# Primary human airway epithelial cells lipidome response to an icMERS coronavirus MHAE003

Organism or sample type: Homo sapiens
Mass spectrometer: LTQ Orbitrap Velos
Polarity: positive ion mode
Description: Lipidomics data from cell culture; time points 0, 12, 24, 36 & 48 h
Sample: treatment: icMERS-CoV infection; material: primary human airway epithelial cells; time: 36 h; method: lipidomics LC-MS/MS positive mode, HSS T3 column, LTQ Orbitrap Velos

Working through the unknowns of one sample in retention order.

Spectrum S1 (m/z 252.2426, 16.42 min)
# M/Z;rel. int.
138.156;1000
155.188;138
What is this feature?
Composition C15H30N3+; not identified further. A better scan would help confirm this. Some main peaks are unassigned, so the spectrum may be mixed.

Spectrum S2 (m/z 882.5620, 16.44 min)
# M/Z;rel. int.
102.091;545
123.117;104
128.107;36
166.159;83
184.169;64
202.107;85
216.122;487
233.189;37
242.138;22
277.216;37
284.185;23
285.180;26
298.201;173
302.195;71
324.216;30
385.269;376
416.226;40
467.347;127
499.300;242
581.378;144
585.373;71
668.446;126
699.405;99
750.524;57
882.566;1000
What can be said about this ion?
Precursor loses C5H8O4 to 750.524. Low-mass fragments fit 166.159 C11H20N+, 123.117 C9H15+. No confident formula. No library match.

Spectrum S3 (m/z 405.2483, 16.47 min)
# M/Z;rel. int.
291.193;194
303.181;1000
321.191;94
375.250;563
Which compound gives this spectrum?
Candidate ion formulas, none certain: C21H33N4O4+, score 0.12. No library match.

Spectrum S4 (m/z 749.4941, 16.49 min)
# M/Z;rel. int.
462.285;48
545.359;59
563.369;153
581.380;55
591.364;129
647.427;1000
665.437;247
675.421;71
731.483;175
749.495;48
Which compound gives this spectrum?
Precursor loses H2O to 731.483. Candidate ion formulas, none certain: C41H69N2O10+, score 0.20. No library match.

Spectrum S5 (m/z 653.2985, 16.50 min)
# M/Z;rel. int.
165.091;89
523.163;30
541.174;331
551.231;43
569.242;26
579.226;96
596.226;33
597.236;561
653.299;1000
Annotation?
Precursor loses C4H8 to 597.236. Candidate ion formulas, none certain: C29H49O16+, score 0.83. The first would be C29H48O16 as [M+H]+. Under C29H49O16+: main product ions: 597.236 C25H41O16+, 579.226 C25H39O15+, 569.242 C24H41O15+, 551.231 C24H39O14+, 541.174 C21H33O16+, 523.163 C21H31O15+, 165.091 C10H13O2+. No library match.

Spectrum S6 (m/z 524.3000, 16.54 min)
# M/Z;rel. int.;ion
95.085;61;C7H11+
97.101;40;C7H13+
106.050;126;C3H8NO3+
108.044;43;C6H6NO+
121.101;55;C9H13+
135.116;43;C10H15+
184.073;71;C5H15NO4P+
265.252;44;C18H33O+
339.288;1000;C21H39O3+
352.282;42;C21H38NO3+
Identity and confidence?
Tentatively the lipid LPS 18:1 (C24H46NO9P, [M+H]+). Confidence 0.52.

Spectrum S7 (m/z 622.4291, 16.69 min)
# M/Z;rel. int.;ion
106.916;42;
133.085;51;
135.080;375;C9H11O+
151.015;98;
153.013;53;
173.095;260;C12H13O+
184.072;99;
191.106;83;C12H15O2+
253.143;151;C14H21O4+
283.018;174;
309.205;1000;C18H29O4+
323.256;116;C20H35O3+
340.287;83;
509.146;56;
510.152;107;
566.212;290;
Best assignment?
Likely formula C35H56O8 ([M+NH4]+, ion C35H60NO8+). Confidence 0.87.

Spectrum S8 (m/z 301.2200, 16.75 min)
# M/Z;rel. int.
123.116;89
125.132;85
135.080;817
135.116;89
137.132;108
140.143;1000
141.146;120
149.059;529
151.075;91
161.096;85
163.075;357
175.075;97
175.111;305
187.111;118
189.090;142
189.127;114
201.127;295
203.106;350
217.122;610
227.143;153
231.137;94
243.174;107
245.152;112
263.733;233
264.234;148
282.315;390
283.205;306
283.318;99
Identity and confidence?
Low-mass fragments fit 137.132 C10H17+, 125.132 C9H17+, 123.116 C9H15+. No confident formula. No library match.

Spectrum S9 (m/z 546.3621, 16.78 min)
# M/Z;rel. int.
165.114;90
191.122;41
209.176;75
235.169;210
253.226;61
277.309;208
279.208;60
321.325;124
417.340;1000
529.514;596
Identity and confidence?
Composition C28H52NO9+; not identified further. A better scan would help confirm this.

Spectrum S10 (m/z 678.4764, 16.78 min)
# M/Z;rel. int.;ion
103.039;41;C4H7O3+
121.065;187;C8H9O+
131.070;88;C6H11O3+
133.086;1000;C6H13O3+
135.080;46;C9H11O+
147.080;144;C10H11O+
149.096;70;C10H13O+
163.112;45;C11H15O+
165.091;237;C10H13O2+
175.096;45;C8H15O4+
177.112;209;C8H17O4+
191.106;50;C12H15O2+
209.117;83;C12H17O3+
247.205;462;C17H27O+
273.221;61;C19H29O+
291.231;729;C19H31O2+
335.258;47;C21H35O3+
Best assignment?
[M+NH4]+ of C35H64O11; a weak lead is CCCCCCCCCc1ccc(OCCOCCOCCOCCOCCOCCOCCOCCOCCOCCO)cc1 or something close to it. Confidence 0.53.
Possible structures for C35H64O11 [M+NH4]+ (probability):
- CCCCCCCCCc1ccc(OCCOCCOCCOCCOCCOCCOCCOCCOCCOCCO)cc1: 34%
- CC(C)CC(C)CC(C)c1ccc(OCCOCCOCCOCCOCCOCCOCCOCCOCCOCCO)cc1: 6%
- CCC(C)CCC(CC)c1ccc(OCCOCCOCCOCCOCCOCCOCCOCCOCCOCCO)cc1: 6%
- CCCCCCC(C)(C)c1ccc(OCCOCCOCCOCCOCCOCCOCCOCCOCCOCCO)cc1: 4%
- CC(C)CCCCCCc1ccc(OCCOCCOCCOCCOCCOCCOCCOCCOCCOCCO)cc1: 3%
- not listed: 47%

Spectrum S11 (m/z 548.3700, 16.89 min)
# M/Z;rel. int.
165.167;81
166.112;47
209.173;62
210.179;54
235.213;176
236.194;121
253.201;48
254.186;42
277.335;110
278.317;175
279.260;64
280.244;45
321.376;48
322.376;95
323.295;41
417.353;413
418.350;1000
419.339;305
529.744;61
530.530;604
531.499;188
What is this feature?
Best ion formula, uncertain: C28H55NO7P+. A better scan would help confirm this.

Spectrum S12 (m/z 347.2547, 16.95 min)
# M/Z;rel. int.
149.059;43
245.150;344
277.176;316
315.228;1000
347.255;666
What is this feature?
Precursor loses CH4O to 315.228. Candidate ion formulas, none certain: C20H36NaO3+, score 0.15. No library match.

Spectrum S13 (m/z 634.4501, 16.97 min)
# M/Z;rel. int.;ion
103.039;61;C4H7O3+
121.064;227;C8H9O+
131.070;69;C6H11O3+
133.086;1000;C6H13O3+
147.080;127;C10H11O+
149.096;70;C10H13O+
163.111;49;C11H15O+
165.090;271;C10H13O2+
177.111;234;C8H17O4+
191.106;53;C12H15O2+
209.117;111;C12H17O3+
247.205;474;C17H27O+
273.220;72;C19H29O+
291.231;714;C19H31O2+
335.258;44;C21H35O3+
Which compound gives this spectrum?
Tentatively Nonoxynol-9, CCCCCCCCCc1ccc(OCCOCCOCCOCCOCCOCCOCCOCCOCCO)cc1 (C33H60O10, [M+NH4]+). Likely class: Phenol ethers. Confidence 0.66.
Possible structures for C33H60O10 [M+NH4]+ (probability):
- Nonoxynol-9, CCCCCCCCCc1ccc(OCCOCCOCCOCCOCCOCCOCCOCCOCCO)cc1: 66%
- CCC(C)CC(C)(CC)c1ccc(OCCOCCOCCOCCOCCOCCOCCOCCOCCO)cc1: 6%
- CCC(C)CCC(CC)c1ccc(OCCOCCOCCOCCOCCOCCOCCOCCOCCO)cc1: 5%
- CCCCCCC(C)(C)c1ccc(OCCOCCOCCOCCOCCOCCOCCOCCOCCO)cc1: 4%
- not listed: 19%

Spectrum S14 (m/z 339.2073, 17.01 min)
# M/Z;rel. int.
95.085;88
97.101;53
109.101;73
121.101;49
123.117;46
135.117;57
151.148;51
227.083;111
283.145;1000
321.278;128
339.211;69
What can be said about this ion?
Precursor loses C4H8 to 283.145. Low-mass fragments fit 151.148 C11H19+, 135.117 C10H15+, 109.101 C8H13+, 97.101 C7H13+, 95.085 C7H11+. Candidate ion formulas, none certain: C19H32O3P+, score 0.23; C21H27N2O2+, score 0.10. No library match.

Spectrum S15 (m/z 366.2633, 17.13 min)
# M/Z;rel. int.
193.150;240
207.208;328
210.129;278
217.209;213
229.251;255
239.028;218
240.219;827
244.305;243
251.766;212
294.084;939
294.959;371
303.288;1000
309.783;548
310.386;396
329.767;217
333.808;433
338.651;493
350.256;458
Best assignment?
Best ion formula, uncertain: C21H36NO4+. A better scan would help confirm this. Some main peaks are unassigned, so the spectrum may be mixed.

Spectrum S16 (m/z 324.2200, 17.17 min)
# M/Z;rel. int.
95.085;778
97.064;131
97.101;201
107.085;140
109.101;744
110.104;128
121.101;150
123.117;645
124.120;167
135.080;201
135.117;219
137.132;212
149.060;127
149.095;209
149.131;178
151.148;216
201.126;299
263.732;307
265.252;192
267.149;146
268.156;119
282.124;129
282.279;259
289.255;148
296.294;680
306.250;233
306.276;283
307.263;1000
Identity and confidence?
Low-mass fragments fit 151.148 C11H19+, 137.132 C10H17+, 135.117 C10H15+, 123.117 C9H15+, 121.101 C9H13+, 109.101 C8H13+, 107.085 C8H11+, 97.101 C7H13+, 95.085 C7H11+. No confident formula. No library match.

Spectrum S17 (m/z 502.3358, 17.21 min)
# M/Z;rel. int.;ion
103.039;1000;C4H7O3+
121.065;205;C8H9O+
133.086;44;C6H13O3+
147.065;71;C6H11O4+
147.080;49;C10H11O+
165.091;222;C10H13O2+
209.117;128;C12H17O3+
233.190;141;C16H25O+
235.117;46;C10H19O6+
277.216;191;C18H29O2+
373.185;70;C18H29O8+
Annotation?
Tentatively CC(C)(C)CC(C)(C)c1ccc(OCCOCCOCCOCCOCCOCC(=O)O)cc1 (C26H44O8, [M+NH4]+). Confidence 0.68.
Possible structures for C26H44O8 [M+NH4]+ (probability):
- CC(C)(C)CC(C)(C)c1ccc(OCCOCCOCCOCCOCCOCC(=O)O)cc1: 68%
- CCCCCC(C)(C)c1ccc(OCCOCCOCCOCCOCCOCC(=O)O)cc1: 5%
- CCCCCCCCc1ccc(OCCOCCOCCOCCOCCOCC(=O)O)cc1: 4%
- not listed: 23%

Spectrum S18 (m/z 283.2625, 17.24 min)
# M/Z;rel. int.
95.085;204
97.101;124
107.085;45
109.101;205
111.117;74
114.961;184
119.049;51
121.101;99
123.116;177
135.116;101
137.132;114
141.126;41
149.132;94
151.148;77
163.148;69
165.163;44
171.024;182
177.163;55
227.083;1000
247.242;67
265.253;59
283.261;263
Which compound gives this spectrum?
Likely formula C18H34O2 ([M+H]+, ion C18H35O2+).

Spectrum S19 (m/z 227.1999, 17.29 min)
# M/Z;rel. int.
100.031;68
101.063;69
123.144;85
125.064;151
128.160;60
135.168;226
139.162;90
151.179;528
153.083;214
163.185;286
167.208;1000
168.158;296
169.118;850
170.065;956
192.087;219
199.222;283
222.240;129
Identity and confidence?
Composition C14H27O2+; not identified further. A better scan would help confirm this. Some main peaks are unassigned, so the spectrum may be mixed.
